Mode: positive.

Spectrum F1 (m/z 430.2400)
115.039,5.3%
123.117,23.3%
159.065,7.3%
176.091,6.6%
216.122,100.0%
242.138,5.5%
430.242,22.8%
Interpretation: [M+H]+ of C21H35NO8, probably COC(=O)CCC(=O)OCCN1C(C)(C)CC(OC(=O)CCC(=O)OC)CC1(C)C. Class: Carboxylic acids and derivatives. RT = 8.6 min.
Ranked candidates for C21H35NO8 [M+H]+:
COC(=O)CCC(=O)OCCN1C(C)(C)CC(OC(=O)CCC(=O)OC)CC1(C)C, p=0.77
other, p=0.23
Peak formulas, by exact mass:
430.242 C21H36NO8+ precursor
242.138 C12H20NO4+
216.122 C10H18NO4+
176.091 C7H14NO4+
159.065 C7H11O4+ (*CCOC(=O)CCC(=O)OC)
123.117 C9H15+
115.039 C5H7O3+ (*C(=O)CCC(=O)OC)

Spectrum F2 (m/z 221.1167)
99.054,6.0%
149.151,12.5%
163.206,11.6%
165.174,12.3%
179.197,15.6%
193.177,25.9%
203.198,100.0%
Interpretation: The ion is C13H17O3+. This scan alone may not settle the call. Much of the strong signal is not assigned to this ion. RT = 7.4 min

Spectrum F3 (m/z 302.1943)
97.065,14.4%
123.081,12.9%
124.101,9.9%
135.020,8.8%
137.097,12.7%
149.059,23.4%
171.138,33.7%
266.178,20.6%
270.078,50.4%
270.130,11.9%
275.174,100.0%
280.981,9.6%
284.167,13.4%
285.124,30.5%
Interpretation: By mass alone: 171.138 C10H19O2+, 97.065 C6H9O+. RT = 7.1 min

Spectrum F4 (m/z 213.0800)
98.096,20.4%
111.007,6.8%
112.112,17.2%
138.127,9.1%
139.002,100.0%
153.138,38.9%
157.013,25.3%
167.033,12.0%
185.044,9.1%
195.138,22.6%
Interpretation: By mass alone: 112.112 C7H14N+, 98.096 C6H12N+. RT = 7.3 min

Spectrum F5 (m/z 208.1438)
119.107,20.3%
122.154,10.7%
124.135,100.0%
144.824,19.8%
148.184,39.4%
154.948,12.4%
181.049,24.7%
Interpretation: The ion is C11H18N3O+. This scan alone may not settle the call. Much of the strong signal is not assigned to this ion. RT = 8.5 min

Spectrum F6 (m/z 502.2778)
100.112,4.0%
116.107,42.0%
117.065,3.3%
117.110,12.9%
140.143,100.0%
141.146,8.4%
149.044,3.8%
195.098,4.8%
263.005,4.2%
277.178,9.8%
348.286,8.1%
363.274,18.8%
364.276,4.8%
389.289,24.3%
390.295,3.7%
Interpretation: By mass alone: 140.143 C9H18N+, 116.107 C6H14NO+. RT = 7.8 min

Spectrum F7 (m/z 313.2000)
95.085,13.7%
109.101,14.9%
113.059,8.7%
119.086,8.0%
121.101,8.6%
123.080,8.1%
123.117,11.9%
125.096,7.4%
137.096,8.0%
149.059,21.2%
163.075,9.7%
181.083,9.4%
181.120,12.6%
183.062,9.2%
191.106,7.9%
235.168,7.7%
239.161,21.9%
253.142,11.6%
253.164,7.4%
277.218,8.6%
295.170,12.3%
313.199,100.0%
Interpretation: Tentative composition C17H29O5+. Class: Prenol lipids. RT = 7.3 min.
Peak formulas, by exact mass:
313.199 C17H29O5+ precursor
253.142 C14H21O4+
235.168 C15H23O2+
163.075 C10H11O2+
149.059 C9H9O2+
137.096 C9H13O+
125.096 C8H13O+
123.117 C9H15+
123.080 C8H11O+
121.101 C9H13+
119.086 C9H11+
113.059 C6H9O2+
109.101 C8H13+
95.085 C7H11+

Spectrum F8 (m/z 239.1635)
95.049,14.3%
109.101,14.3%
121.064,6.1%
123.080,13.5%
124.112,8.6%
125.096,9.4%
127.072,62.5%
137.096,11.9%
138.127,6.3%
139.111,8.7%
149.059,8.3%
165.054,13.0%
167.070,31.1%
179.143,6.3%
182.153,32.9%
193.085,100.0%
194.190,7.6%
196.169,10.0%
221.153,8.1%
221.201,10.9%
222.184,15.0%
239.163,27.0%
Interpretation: Tentative composition C14H23O3+. Much of the strong signal is not assigned to this ion. RT = 7.5 min

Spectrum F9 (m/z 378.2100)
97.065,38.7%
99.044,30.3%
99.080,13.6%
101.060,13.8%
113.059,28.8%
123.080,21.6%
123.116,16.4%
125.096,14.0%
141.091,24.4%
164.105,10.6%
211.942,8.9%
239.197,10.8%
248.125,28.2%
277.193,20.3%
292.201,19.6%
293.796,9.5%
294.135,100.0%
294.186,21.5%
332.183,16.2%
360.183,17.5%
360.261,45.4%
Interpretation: By mass alone: 141.091 C8H13O2+, 123.116 C9H15+, 113.059 C6H9O2+, 101.060 C5H9O2+, 99.044 C5H7O2+, 97.065 C6H9O+. RT = 7.6 min

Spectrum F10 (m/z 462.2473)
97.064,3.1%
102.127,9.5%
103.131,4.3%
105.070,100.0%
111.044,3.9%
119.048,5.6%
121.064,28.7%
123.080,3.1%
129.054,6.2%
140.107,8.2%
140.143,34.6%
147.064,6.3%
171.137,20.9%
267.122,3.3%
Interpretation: Formula candidates: C25H36NO7+ (96% of fragment height). Assuming C25H36NO7+: assigned ions: 171.137 C10H19O2+, 147.064 C6H11O4+, 129.054 C6H9O3+, 121.064 C8H9O+, 119.048 C8H7O+, 105.070 C8H9+. RT = 7.8 min

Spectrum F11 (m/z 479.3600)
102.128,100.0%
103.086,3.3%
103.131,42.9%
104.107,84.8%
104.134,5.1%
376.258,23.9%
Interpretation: By mass alone: 104.107 C5H14NO+, 102.128 C6H16N+. RT = 8.5 min

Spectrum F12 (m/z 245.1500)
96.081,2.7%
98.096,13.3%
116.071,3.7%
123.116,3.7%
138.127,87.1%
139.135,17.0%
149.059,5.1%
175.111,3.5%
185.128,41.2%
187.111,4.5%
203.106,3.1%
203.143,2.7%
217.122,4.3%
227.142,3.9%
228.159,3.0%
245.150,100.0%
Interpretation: C11H21N2O4+; most likely C11H20N2O4 as [M+H]+. No structure assigned. RT = 7.1 min.
Peak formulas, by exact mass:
245.150 C11H21N2O4+ precursor
185.128 C9H17N2O2+
149.059 C9H9O2+
138.127 C9H16N+
123.116 C9H15+
116.071 C5H10NO2+
98.096 C6H12N+

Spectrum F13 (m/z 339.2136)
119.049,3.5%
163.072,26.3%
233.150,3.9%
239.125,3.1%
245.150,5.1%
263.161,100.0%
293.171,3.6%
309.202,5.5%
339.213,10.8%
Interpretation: Formula candidates: C17H32NaO5+ (100% of fragment height). RT = 7.4 min

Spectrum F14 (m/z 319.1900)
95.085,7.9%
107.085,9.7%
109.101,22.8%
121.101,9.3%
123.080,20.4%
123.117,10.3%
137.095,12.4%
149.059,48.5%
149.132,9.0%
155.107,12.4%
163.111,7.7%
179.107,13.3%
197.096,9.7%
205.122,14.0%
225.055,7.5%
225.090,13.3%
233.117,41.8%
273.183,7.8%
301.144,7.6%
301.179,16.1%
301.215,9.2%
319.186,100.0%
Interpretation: Formula candidates: C19H27O4+ (83% of fragment height). Assuming C19H27O4+: fragment formulas: 301.179 C19H25O3+, 273.183 C18H25O2+, 233.117 C14H17O3+, 205.122 C13H17O2+, 179.107 C11H15O2+, 163.111 C11H15O+, 155.107 C9H15O2+, 149.132 C11H17+, 149.059 C9H9O2+, 137.095 C9H13O+, 123.117 C9H15+, 123.080 C8H11O+, 121.101 C9H13+, 109.101 C8H13+, 107.085 C8H11+, 95.085 C7H11+. Precursor loses H2O to 301.179. RT = 8.6 min

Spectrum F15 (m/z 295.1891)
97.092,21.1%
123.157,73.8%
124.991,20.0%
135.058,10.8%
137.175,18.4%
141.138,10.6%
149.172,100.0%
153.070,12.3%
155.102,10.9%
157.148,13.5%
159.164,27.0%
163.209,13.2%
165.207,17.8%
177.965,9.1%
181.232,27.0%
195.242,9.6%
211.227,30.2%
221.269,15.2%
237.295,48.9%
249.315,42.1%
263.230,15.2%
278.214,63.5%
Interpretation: The ion is C17H27O4+. This scan alone may not settle the call. Much of the strong signal is not assigned to this ion. RT = 7.2 min

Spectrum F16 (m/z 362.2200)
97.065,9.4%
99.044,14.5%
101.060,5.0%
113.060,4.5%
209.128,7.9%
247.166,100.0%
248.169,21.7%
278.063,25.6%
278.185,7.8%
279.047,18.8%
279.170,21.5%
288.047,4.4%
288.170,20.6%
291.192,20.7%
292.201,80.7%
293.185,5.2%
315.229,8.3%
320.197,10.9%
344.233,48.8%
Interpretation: By mass alone: 101.060 C5H9O2+, 99.044 C5H7O2+, 97.065 C6H9O+. RT = 7.2 min

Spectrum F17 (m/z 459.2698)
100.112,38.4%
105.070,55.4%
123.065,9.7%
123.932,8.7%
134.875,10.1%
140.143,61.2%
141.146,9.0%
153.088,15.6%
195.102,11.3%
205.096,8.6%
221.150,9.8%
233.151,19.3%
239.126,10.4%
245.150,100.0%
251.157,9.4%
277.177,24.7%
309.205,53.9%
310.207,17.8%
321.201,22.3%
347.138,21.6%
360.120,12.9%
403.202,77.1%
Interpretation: By mass alone: 140.143 C9H18N+, 105.070 C8H9+, 100.112 C6H14N+. RT = 7.6 min

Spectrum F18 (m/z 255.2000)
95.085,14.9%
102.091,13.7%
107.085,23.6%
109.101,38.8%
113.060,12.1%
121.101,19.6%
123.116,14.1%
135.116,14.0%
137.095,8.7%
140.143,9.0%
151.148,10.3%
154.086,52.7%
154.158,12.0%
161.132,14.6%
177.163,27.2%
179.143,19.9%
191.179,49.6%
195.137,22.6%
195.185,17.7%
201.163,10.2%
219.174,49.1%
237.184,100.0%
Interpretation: No confident match or formula. RT = 7.4 min

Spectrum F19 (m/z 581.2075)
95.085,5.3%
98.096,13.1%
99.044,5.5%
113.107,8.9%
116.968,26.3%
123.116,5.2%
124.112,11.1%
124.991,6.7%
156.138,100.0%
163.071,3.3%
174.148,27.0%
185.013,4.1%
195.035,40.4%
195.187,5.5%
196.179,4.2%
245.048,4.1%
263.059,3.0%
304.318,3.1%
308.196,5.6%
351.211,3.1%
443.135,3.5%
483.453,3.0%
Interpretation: By mass alone: 156.138 C9H18NO+, 124.112 C8H14N+, 123.116 C9H15+, 113.107 C6H13N2+, 99.044 C5H7O2+, 98.096 C6H12N+, 95.085 C7H11+. RT = 7.7 min

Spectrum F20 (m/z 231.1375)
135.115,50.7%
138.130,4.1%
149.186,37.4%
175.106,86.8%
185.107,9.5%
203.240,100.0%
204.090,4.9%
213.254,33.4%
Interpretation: The ion is C15H19O2+. This scan alone may not settle the call. Much of the strong signal is not assigned to this ion. RT = 7.4 min

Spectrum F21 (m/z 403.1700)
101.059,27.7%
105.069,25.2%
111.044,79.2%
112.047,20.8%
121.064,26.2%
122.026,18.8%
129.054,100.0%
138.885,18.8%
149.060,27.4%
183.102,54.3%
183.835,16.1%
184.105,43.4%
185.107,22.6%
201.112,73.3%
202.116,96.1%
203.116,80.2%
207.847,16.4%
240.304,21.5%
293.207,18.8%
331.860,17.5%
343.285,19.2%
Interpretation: By mass alone: 129.054 C6H9O3+, 111.044 C6H7O2+, 105.069 C8H9+. RT = 7.7 min

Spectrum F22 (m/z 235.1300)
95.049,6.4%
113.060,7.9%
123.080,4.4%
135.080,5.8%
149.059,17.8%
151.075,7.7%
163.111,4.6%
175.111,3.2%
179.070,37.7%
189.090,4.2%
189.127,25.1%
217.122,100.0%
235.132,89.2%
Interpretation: C14H19O3+; most likely C14H18O3 as [M+H]+. No structure assigned. RT = 8.6 min.
Peak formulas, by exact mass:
235.132 C14H19O3+ precursor
217.122 C14H17O2+
189.127 C13H17O+
189.090 C12H13O2+
179.070 C10H11O3+
163.111 C11H15O+
151.075 C9H11O2+
149.059 C9H9O2+
135.080 C9H11O+
123.080 C8H11O+
113.060 C6H9O2+
95.049 C6H7O+

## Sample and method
Organism: Homo sapiens
MS platform: LTQ Orbitrap Velos
Material: primary human airway epithelial cells
Method: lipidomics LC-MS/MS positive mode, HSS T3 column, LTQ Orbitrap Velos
Time: 36 h
Treatment: icMERS-CoV infection
Project: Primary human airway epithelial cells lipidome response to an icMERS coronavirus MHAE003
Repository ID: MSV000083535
